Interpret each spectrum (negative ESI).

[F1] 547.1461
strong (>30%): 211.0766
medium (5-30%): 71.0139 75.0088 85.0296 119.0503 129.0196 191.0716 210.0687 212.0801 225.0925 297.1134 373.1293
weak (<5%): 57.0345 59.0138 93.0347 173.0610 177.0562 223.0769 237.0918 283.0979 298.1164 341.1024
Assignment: Ion formula probably C26H27O13-. CE 27.5.
Peak assignments: m/z 71.0139 C3H3O2-; m/z 75.0088 C2H3O3-; m/z 85.0296 C4H5O2-; m/z 119.0503 C8H7O-; m/z 129.0196 C5H5O4-; m/z 191.0716 C11H11O3-; m/z 210.0687 C14H10O2-•; m/z 211.0766 C14H11O2-; m/z 225.0925 C15H13O2-; m/z 297.1134 C18H17O4-

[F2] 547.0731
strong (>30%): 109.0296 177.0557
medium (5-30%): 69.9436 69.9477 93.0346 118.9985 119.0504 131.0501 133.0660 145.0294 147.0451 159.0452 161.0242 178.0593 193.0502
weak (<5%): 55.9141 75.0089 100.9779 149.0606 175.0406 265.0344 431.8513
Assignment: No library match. No formula scored well. By mass alone: 133.0660 C9H9O-, 109.0296 C6H5O2-, 93.0346 C6H5O-. CE 27.5.

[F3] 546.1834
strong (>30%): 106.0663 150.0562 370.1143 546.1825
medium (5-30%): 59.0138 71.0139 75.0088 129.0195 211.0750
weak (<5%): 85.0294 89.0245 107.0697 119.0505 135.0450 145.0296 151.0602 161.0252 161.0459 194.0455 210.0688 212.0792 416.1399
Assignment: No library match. No formula scored well. By mass alone: 150.0562 C8H8NO2-, 129.0195 C5H5O4-, 106.0663 C7H8N-, 75.0088 C2H3O3-, 71.0139 C3H3O2-, 59.0138 C2H3O2-. CE 27.5.

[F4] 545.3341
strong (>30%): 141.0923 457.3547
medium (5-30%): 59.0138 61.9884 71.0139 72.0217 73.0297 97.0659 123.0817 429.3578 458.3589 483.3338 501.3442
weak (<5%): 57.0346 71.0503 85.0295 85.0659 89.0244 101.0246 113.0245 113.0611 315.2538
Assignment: Likely formula C28H50O10 ([M-H]-, ion C28H49O10-). CE 27.5.
Peak assignments: m/z 57.0346 C3H5O-; m/z 59.0138 C2H3O2-; m/z 71.0139 C3H3O2-; m/z 73.0297 C3H5O2-; m/z 89.0244 C3H5O3-; m/z 97.0659 C6H9O-; m/z 101.0246 C4H5O3-; m/z 113.0611 C6H9O2-; m/z 123.0817 C8H11O-; m/z 141.0923 C8H13O2-; m/z 457.3547 C26H49O6- (C2O4 lost); m/z 483.3338 C27H47O7- (CH2O3 lost); m/z 501.3442 C27H49O8- (CO2 lost)

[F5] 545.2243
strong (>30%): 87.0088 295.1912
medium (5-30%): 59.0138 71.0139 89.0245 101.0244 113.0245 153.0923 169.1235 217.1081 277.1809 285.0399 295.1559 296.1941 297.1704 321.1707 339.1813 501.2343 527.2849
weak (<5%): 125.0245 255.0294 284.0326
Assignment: Likely formula C25H38O13 ([M-H]-, ion C25H37O13-). CE 27.5.

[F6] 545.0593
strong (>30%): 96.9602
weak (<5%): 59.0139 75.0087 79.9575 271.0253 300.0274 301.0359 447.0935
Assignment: Likely inorganic or metal-containing ion. CE 27.5.

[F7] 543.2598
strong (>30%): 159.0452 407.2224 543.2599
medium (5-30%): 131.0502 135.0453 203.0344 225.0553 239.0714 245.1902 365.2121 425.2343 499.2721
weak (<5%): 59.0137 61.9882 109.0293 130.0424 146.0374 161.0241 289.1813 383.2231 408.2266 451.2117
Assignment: Ion formula probably C30H39O9-. CE 27.5.
Peak assignments: m/z 109.0293 C6H5O2-; m/z 131.0502 C9H7O-; m/z 135.0453 C8H7O2-; m/z 159.0452 C10H7O2-; m/z 239.0714 C15H11O3-; m/z 289.1813 C18H25O3-; m/z 383.2231 C24H31O4-; m/z 425.2343 C26H33O5-; m/z 499.2721 C29H39O7- (CO2 lost); m/z 543.2599 precursor

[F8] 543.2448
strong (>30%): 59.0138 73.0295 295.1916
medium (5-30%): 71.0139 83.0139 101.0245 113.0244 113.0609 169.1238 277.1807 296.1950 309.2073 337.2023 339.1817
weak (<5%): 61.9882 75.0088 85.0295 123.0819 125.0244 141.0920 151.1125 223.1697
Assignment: Likely formula C26H40O12 ([M-H]-, ion C26H39O12-). CE 27.5.
Peak assignments: m/z 59.0138 C2H3O2-; m/z 71.0139 C3H3O2-; m/z 73.0295 C3H5O2-; m/z 83.0139 C4H3O2-; m/z 101.0245 C4H5O3-; m/z 113.0244 C5H5O3-; m/z 113.0609 C6H9O2-; m/z 125.0244 C6H5O3-; m/z 151.1125 C10H15O-; m/z 169.1238 C10H17O2-; m/z 295.1916 C17H27O4-; m/z 309.2073 C18H29O4-; m/z 337.2023 C19H29O5-; m/z 339.1817 C18H27O6-

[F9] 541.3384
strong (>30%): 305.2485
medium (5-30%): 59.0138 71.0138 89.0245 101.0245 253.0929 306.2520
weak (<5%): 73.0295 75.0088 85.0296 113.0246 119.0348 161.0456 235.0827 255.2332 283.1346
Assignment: Ion formula probably C29H49O9-. CE 27.5.

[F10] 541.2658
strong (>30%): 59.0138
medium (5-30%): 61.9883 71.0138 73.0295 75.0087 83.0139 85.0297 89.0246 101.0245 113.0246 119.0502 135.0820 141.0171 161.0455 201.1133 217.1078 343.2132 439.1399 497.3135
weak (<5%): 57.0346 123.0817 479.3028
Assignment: Ion formula probably C27H41O11-. CE 27.5.
Peak assignments: m/z 57.0346 C3H5O-; m/z 59.0138 C2H3O2-; m/z 71.0138 C3H3O2-; m/z 73.0295 C3H5O2-; m/z 75.0087 C2H3O3-; m/z 83.0139 C4H3O2-; m/z 85.0297 C4H5O2-; m/z 89.0246 C3H5O3-; m/z 101.0245 C4H5O3-; m/z 113.0246 C5H5O3-; m/z 119.0502 C8H7O-; m/z 123.0817 C8H11O-; m/z 135.0820 C9H11O-; m/z 161.0455 C6H9O5-; m/z 201.1133 C10H17O4-; m/z 343.2132 C18H31O6-

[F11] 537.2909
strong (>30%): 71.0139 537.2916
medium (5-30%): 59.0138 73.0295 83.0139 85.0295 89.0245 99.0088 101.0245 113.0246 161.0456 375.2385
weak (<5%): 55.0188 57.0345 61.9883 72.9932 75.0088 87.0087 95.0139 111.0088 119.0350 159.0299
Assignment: Ion formula probably C25H45O12-. CE 27.5.
Peak assignments: m/z 55.0188 C3H3O-; m/z 57.0345 C3H5O-; m/z 59.0138 C2H3O2-; m/z 71.0139 C3H3O2-; m/z 72.9932 C2HO3-; m/z 73.0295 C3H5O2-; m/z 75.0088 C2H3O3-; m/z 83.0139 C4H3O2-; m/z 85.0295 C4H5O2-; m/z 87.0087 C3H3O3-; m/z 89.0245 C3H5O3-; m/z 95.0139 C5H3O2-; m/z 99.0088 C4H3O3-; m/z 101.0245 C4H5O3-; m/z 111.0088 C5H3O3-; m/z 113.0246 C5H5O3-; m/z 119.0350 C4H7O4-; m/z 159.0299 C6H7O5-; m/z 161.0456 C6H9O5-; m/z 537.2916 precursor

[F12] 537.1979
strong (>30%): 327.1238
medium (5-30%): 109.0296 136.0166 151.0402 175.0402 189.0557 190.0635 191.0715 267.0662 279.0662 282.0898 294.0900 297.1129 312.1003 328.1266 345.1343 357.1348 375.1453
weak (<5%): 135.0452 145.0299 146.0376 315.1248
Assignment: Tentatively COc1cc(C2OCC(C(O)c3ccc(OC4OC(CO)C(O)C(O)C4O)c(OC)c3)C2CO)ccc1O or a related isomer (C26H34O12, [M-H]-). Likely class: Lignan glycosides. CE 27.5.
Structure candidates for C26H34O12 [M-H]-, most likely first: COc1cc(C(O)C2COC(c3ccc(OC4OC(CO)C(O)C(O)C4O)c(OC)c3)C2CO)ccc1O 30%; COc1cc(C2OCC(C(O)c3ccc(OC4OC(CO)C(O)C(O)C4O)c(OC)c3)C2CO)ccc1O 15%; olivil 4-O-glucopyranoside, COc1cc(CC2(O)COC(c3ccc(OC4OC(CO)C(O)C(O)C4O)c(OC)c3)C2CO)ccc1O 3%; something else 52%
Peak assignments: m/z 109.0296 C6H5O2-; m/z 135.0452 C8H7O2-; m/z 151.0402 C8H7O3-; m/z 175.0402 C10H7O3-; m/z 189.0557 C11H9O3-; m/z 191.0715 C11H11O3-; m/z 267.0662 C16H11O4-; m/z 279.0662 C17H11O4-; m/z 282.0898 C17H14O4-•; m/z 315.1248 C18H19O5-; m/z 327.1238 C19H19O5-; m/z 357.1348 C20H21O6-; m/z 375.1453 C20H23O7-

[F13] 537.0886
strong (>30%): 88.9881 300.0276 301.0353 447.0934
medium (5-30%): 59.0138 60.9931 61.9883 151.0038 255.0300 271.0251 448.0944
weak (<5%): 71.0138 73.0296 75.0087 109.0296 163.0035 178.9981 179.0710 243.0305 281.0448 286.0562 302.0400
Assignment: Ion formula probably C23H21O15-. Likely class: Flavonoids. CE 27.5.
Peak assignments: m/z 59.0138 C2H3O2-; m/z 60.9931 CHO3-; m/z 75.0087 C2H3O3-; m/z 88.9881 C2HO4-; m/z 300.0276 C15H8O7-•; m/z 447.0934 C21H19O11- (C2H2O4 lost)

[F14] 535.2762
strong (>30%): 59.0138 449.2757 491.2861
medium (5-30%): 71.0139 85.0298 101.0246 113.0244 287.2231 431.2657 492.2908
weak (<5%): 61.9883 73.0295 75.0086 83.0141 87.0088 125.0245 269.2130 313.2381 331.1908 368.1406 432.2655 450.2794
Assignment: Likely formula C25H44O12 ([M-H]-, ion C25H43O12-). Likely class: Fatty Acyls. CE 27.5.
Peak assignments: m/z 59.0138 C2H3O2-; m/z 71.0139 C3H3O2-; m/z 85.0298 C4H5O2-; m/z 101.0246 C4H5O3-; m/z 113.0244 C5H5O3-; m/z 287.2231 C16H31O4-; m/z 431.2657 C22H39O8-; m/z 449.2757 C22H41O9- (C3H2O3 lost)

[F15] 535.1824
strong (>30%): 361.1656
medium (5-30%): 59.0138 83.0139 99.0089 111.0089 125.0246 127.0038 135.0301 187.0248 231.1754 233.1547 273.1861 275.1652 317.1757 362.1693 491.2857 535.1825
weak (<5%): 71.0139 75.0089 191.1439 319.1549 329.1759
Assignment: Ion formula probably C26H31O12-. CE 27.5.

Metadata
Study organism: Nephrolepis auriculata
Acquired on: Q Exactive
Dataset: Reference metabolome of Nephrolepis auriculata, several tissues, redundant spectra removed
